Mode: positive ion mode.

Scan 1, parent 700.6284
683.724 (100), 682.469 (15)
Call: Ion formula probably C42H86NO4S+. This scan alone may not settle the call. Some main peaks are unassigned, so the spectrum may be mixed. Elutes at 27.2 min.

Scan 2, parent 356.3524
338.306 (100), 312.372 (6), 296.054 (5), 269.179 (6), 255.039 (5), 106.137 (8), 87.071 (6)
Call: Ion formula probably C22H46NO2+. Some main peaks are unassigned, so the spectrum may be mixed. Elutes at 26.2 min.

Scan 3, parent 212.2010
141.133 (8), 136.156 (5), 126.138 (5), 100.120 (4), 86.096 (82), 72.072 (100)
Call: Ion formula probably C13H26NO+. Some main peaks are unassigned, so the spectrum may be mixed. Elutes at 26.1 min.

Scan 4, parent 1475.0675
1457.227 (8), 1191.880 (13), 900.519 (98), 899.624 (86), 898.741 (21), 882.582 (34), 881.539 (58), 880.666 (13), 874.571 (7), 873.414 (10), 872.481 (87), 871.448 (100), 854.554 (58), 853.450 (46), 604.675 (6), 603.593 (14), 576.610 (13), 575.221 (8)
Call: Ion formula probably C81H154NO17P2+. This scan alone may not settle the call. Some main peaks are unassigned, so the spectrum may be mixed. Elutes at 26.1 min.

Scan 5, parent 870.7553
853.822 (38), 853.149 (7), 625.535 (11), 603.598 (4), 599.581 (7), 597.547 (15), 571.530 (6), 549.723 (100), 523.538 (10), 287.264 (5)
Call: Ion formula probably C55H100NO6+. Elutes at 27.2 min.

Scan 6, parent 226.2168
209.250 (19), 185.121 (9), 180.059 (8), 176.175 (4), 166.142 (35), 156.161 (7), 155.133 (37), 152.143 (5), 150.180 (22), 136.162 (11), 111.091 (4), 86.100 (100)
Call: Ion formula probably C14H28NO+. This scan alone may not settle the call. Some main peaks are unassigned, so the spectrum may be mixed. Elutes at 26.1 min.

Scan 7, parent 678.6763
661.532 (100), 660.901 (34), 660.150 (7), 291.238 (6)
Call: Ion formula probably C44H88NO3+. This scan alone may not settle the call. Some main peaks are unassigned, so the spectrum may be mixed. Elutes at 26.2 min.

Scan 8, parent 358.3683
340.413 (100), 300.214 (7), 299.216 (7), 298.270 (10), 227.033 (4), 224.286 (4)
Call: Ion formula probably C22H48NO2+. Some main peaks are unassigned, so the spectrum may be mixed. Elutes at 26.9 min.

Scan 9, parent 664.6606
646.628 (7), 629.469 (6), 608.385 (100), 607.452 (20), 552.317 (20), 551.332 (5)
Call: Ion formula C43H86NO3+; adduct and structure open. This scan alone may not settle the call. Some main peaks are unassigned, so the spectrum may be mixed. Elutes at 25.9 min.

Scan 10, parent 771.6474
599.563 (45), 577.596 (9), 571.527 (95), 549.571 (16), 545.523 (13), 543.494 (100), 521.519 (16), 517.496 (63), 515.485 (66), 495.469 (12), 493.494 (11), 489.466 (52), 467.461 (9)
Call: Ion formula C47H88NaO6+; adduct and structure open. Another ion of the same compound would help confirm this. Elutes at 26.8 min.

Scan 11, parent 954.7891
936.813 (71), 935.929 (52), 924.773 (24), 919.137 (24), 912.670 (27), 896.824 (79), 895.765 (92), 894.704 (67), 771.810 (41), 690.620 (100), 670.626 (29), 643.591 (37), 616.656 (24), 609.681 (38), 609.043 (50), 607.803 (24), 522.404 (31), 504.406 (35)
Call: Ion formula probably C56H109NO8P+. Another ion of the same compound would help confirm this. Elutes at 26.5 min.

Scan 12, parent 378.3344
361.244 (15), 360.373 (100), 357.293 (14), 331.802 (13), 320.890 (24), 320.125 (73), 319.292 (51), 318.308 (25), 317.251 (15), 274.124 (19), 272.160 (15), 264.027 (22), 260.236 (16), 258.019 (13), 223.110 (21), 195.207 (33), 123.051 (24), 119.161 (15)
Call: Ion formula probably C22H45NNaO2+. Another ion of the same compound would help confirm this. Some main peaks are unassigned, so the spectrum may be mixed. Elutes at 26.5 min.

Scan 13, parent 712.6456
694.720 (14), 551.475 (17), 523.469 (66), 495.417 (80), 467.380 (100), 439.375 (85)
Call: Ion formula C43H86NO6+; adduct and structure open. Some main peaks are unassigned, so the spectrum may be mixed. Elutes at 26.2 min.

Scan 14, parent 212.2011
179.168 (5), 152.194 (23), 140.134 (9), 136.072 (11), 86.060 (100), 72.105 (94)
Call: Ion formula probably C13H26NO+. This scan alone may not settle the call. Some main peaks are unassigned, so the spectrum may be mixed. Elutes at 27.2 min.

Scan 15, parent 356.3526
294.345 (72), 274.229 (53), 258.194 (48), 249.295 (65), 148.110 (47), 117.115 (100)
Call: Ion formula C22H46NO2+; adduct and structure open. Elutes at 26.8 min.

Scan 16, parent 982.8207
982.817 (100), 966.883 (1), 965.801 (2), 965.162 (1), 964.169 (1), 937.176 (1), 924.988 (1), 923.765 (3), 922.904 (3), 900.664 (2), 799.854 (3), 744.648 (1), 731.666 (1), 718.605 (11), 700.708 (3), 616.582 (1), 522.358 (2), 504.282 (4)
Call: Ion formula probably C58H113NO8P+. Another ion of the same compound would help confirm this. Elutes at 27.1 min.

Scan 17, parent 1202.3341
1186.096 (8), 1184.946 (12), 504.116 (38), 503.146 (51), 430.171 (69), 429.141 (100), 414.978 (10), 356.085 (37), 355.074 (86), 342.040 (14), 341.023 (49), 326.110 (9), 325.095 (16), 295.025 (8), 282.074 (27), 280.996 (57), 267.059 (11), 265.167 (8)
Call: Likely siloxane background ion. This scan alone may not settle the call. (p = 0.93). Elutes at 26.0 min.

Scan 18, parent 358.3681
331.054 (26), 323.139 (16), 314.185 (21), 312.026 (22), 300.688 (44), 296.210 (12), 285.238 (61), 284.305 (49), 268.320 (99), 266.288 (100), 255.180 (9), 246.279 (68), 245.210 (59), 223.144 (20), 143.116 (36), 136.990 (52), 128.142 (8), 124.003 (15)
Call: Ion formula probably C22H48NO2+. Elutes at 26.1 min.

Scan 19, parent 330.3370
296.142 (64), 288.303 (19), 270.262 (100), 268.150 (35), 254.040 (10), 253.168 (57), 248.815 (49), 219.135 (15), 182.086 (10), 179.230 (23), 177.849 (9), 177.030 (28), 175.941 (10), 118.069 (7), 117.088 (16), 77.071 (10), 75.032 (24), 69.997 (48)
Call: Ion formula C20H44NO2+; adduct and structure open. Some main peaks are unassigned, so the spectrum may be mixed. Elutes at 26.8 min.

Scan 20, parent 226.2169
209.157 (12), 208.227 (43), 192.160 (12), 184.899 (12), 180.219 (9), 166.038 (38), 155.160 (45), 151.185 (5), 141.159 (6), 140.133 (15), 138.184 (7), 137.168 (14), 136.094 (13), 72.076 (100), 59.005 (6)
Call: Ion formula probably C14H28NO+. This scan alone may not settle the call. Some main peaks are unassigned, so the spectrum may be mixed. Elutes at 27.0 min.

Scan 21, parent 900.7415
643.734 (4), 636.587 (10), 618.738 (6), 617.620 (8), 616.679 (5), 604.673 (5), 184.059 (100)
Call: Ion formula C52H103NO8P+; adduct and structure open. This scan alone may not settle the call. Elutes at 26.0 min.

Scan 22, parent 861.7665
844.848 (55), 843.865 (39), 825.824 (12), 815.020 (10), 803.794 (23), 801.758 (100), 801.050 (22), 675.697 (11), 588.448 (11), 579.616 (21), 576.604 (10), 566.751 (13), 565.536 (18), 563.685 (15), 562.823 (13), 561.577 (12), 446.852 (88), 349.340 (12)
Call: Ion formula probably C53H101N2O6+. Another ion of the same compound would help confirm this. Elutes at 27.3 min.

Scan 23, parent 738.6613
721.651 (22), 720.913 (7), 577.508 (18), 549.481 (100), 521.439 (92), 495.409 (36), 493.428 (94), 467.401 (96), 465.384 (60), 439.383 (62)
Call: Ion formula C45H88NO6+; adduct and structure open. Elutes at 26.1 min.

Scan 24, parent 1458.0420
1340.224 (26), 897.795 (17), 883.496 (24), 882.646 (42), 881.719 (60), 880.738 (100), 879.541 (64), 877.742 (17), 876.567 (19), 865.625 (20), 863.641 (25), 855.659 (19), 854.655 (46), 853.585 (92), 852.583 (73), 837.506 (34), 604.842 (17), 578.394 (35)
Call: Ion formula probably C81H151O17P2+. Another ion of the same compound would help confirm this. Some main peaks are unassigned, so the spectrum may be mixed. Elutes at 26.0 min.

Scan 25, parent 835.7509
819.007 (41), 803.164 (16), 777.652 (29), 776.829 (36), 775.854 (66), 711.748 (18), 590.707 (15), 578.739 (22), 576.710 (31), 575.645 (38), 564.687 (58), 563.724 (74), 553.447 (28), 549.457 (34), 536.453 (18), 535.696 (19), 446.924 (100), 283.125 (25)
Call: Ion formula probably C51H99N2O6+. Another ion of the same compound would help confirm this. Elutes at 27.3 min.

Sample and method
Organism: Homo sapiens
Mass spectrometer: LTQ Orbitrap Velos
Material: cells
Strain: HEK293T
Time: 48 h
Study: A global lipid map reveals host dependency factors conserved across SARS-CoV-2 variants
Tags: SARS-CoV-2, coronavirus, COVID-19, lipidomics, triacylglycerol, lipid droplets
